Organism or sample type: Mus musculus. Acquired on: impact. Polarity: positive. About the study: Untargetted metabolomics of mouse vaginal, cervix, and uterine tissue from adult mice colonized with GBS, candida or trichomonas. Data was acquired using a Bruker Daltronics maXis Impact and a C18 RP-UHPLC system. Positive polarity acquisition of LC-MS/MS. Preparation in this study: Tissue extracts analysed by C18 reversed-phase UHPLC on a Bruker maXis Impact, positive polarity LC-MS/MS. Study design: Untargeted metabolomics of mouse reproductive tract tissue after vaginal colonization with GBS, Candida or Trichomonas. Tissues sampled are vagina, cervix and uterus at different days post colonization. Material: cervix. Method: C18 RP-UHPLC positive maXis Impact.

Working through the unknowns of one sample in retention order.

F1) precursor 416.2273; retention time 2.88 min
81.0726	55
102.0928	46
115.0399	93
123.1178	261
145.0483	306
159.0649	132	C7H11O4+
162.0743	42
202.1065	999	C9H16NO4+
203.1106	104
216.1223	587	C10H18NO4+
217.1262	112
228.1213	67
416.2272	179	precursor
Result: Likely formula C20H33NO8 ([M+H]+, ion C20H34NO8+). This scan alone may not settle the call.
Chance of each structure for C20H33NO8 [M+H]+: COC(=O)CCC(=O)OC1CC(C)(C)N(CCOC(=O)CCC(=O)O)C(C)(C)C1 (in silico): 0.17 | something else: 0.83

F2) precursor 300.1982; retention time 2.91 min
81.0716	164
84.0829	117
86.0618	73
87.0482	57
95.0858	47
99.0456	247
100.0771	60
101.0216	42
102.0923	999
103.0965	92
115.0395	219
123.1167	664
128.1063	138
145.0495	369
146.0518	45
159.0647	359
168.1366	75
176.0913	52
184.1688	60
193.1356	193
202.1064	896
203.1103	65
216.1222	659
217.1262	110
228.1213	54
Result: Probably not a sample metabolite as such: magnesium adduct ion, MgC12H31NO4Na+.

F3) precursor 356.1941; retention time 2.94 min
164.1055	63
244.1139	20
271.1404	329	C14H20N2NaO2+ (loss of C4H7NO)
272.1446	60
356.1950	999	precursor
Result: Likely formula C18H27N3O3 ([M+Na]+, ion C18H27N3NaO3+). This ion alone may not settle the call.

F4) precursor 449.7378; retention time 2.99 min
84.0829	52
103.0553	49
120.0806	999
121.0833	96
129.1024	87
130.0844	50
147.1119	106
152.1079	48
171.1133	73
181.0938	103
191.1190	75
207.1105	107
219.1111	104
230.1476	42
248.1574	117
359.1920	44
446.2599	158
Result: By mass alone: 129.1024 C6H13N2O+, 120.0806 C8H10N+. Formula: undetermined. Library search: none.

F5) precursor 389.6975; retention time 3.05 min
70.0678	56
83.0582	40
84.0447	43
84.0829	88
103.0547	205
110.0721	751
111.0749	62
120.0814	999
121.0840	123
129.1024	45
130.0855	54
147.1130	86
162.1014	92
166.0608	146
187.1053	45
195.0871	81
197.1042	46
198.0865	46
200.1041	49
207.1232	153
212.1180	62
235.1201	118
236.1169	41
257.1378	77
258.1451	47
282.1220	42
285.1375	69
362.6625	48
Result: By mass alone: 147.1130 C6H15N2O2+, 120.0814 C8H10N+, 103.0547 C8H7+. Formula: undetermined. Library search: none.

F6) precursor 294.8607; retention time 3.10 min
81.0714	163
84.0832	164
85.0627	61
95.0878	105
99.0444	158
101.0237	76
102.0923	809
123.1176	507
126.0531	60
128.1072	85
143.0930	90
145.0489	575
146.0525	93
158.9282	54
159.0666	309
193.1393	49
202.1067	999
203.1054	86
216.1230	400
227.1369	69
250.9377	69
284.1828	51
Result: Formula: undetermined. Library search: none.

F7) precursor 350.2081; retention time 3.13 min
81.0717	107
86.0645	55
102.0925	104
110.0725	76
112.0760	76	C6H10NO+
115.0403	132
120.0796	55
123.1171	251	C9H15+
143.0936	506
144.0948	60
145.0497	416	C6H9O4+
146.0514	115
156.1046	61
159.0649	202	C7H11O4+ (loss of C11H17N3)
202.1072	999	C9H16NO4+ (loss of C9H12N2)
203.1065	77	C13H15O2+ (loss of C5H13N3O2)
216.1232	445	C10H18NO4+ (loss of C8H10N2)
228.1216	61
245.1514	80
250.1528	79
324.2161	64
Result: Tentative composition C18H28N3O4+. This scan alone may not settle the call.
Chance of each structure for C18H27N3O4 [M+H]+: Leu-Ala-Phe, CC(C)CC(N)C(=O)NC(C)C(=O)NC(Cc1ccccc1)C(=O)O: 0.05 | Phe-Ala-Ile, CCC(C)C(NC(=O)C(C)NC(=O)C(N)Cc1ccccc1)C(=O)O: 0.05 | Phe-Ile-Ala, CCC(C)C(NC(=O)C(N)Cc1ccccc1)C(=O)NC(C)C(=O)O: 0.04 | Ala-Phe-Leu, CC(C)CC(NC(=O)C(Cc1ccccc1)NC(=O)C(C)N)C(=O)O: 0.03 | Phe-Leu-Ala, CC(C)CC(NC(=O)C(N)Cc1ccccc1)C(=O)NC(C)C(=O)O: 0.03 | something else: 0.80

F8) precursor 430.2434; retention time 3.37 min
99.0446	46	C5H7O2+
102.0923	78
115.0391	121	C5H7O3+ (piece *C(=O)CCC(=O)OC)
123.1166	172	C9H15+
159.0646	284	C7H11O4+ (piece *CCOC(=O)CCC(=O)OC)
216.1224	999	C10H18NO4+
217.1253	120
242.1395	66	C12H20NO4+ (loss of C9H16O4)
430.2424	109	precursor
Result: [M+H]+ of C21H35NO8, probably COC(=O)CCC(=O)OCCN1C(C)(C)CC(OC(=O)CCC(=O)OC)CC1(C)C. Likely class: Carboxylic acids and derivatives.
Chance of each structure for C21H35NO8 [M+H]+: COC(=O)CCC(=O)OCCN1C(C)(C)CC(OC(=O)CCC(=O)OC)CC1(C)C: 0.78 | something else: 0.22

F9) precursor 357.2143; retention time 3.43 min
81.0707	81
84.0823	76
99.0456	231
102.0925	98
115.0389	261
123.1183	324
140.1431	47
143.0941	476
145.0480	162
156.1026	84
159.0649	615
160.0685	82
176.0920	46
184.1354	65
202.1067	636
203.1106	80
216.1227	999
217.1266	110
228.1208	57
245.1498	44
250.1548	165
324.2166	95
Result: Probably not a sample metabolite as such: magnesium adduct ion, MgC17H34N2O2Cl+.

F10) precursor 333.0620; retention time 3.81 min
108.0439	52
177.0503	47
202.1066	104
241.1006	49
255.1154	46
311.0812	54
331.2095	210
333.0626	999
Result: Composition C12H14N4NaO4S+; not identified further. This scan alone may not settle the call.

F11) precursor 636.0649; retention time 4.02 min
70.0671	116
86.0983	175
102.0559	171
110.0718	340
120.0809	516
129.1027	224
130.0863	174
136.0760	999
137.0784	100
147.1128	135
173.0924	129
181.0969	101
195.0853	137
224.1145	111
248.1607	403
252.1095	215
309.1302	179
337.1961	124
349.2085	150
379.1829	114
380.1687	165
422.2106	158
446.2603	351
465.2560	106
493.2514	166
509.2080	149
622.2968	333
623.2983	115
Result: By mass alone: 147.1128 C6H15N2O2+, 136.0760 C8H10NO+, 130.0863 C6H12NO2+, 129.1027 C6H13N2O+, 120.0809 C8H10N+. Formula: undetermined. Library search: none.

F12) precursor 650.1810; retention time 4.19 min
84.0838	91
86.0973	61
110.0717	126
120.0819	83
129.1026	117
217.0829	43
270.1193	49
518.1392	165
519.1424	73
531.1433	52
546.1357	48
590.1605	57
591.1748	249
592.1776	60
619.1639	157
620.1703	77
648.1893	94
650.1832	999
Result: Losses from the precursor: C2H4O2 to 590.1605, C5H8O4 to 518.1392. By mass alone: 129.1026 C6H13N2O+. Formula: undetermined. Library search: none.

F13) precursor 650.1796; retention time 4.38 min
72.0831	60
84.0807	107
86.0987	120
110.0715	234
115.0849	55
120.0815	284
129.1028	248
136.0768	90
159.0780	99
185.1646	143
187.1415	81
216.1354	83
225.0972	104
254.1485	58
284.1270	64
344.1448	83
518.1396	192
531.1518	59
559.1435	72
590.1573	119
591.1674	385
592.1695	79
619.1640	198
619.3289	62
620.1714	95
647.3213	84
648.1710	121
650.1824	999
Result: Losses from the precursor: C2H4O2 to 590.1573. By mass alone: 129.1028 C6H13N2O+, 84.0807 C5H10N+. Formula: undetermined. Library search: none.

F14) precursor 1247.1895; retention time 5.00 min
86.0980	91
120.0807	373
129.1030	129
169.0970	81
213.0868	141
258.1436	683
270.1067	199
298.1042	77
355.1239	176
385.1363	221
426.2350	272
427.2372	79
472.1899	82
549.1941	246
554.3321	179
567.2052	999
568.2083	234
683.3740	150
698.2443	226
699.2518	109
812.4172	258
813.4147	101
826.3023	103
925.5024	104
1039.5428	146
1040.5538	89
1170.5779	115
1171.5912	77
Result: By mass alone: 169.0970 C8H13N2O2+, 120.0807 C8H10N+. Formula: undetermined. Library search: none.

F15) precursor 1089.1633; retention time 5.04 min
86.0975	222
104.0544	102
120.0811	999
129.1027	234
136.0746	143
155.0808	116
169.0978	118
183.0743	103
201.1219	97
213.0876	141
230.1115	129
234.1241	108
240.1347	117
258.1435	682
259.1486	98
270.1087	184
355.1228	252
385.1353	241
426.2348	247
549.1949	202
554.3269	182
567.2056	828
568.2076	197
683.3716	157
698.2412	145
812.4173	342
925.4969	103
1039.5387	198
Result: By mass alone: 129.1027 C6H13N2O+, 120.0811 C8H10N+. Formula: undetermined. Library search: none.

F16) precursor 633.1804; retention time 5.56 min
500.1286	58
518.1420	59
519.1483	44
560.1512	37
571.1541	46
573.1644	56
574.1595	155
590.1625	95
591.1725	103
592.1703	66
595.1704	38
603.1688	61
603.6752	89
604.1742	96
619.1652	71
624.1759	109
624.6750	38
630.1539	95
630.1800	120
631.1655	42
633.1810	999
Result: Tentative composition C28H34NaO15+. This scan alone may not settle the call.

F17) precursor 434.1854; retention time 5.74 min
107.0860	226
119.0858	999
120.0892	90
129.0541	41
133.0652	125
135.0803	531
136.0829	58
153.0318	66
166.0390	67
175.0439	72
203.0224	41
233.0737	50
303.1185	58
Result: By mass alone: 135.0803 C9H11O+, 119.0858 C9H11+, 107.0860 C8H11+. Formula: undetermined. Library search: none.

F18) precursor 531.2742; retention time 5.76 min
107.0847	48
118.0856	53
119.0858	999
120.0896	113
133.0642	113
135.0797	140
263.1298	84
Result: By mass alone: 119.0858 C9H11+, 118.0856 C5H12NO2+. Formula: undetermined. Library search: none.

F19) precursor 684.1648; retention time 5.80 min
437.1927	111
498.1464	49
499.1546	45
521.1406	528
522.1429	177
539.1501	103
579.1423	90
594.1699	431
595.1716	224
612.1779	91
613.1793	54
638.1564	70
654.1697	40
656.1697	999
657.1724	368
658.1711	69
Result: Losses from the precursor: CO to 656.1697. Formula candidates: C22H38NO21S+ (81% of fragment height). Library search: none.
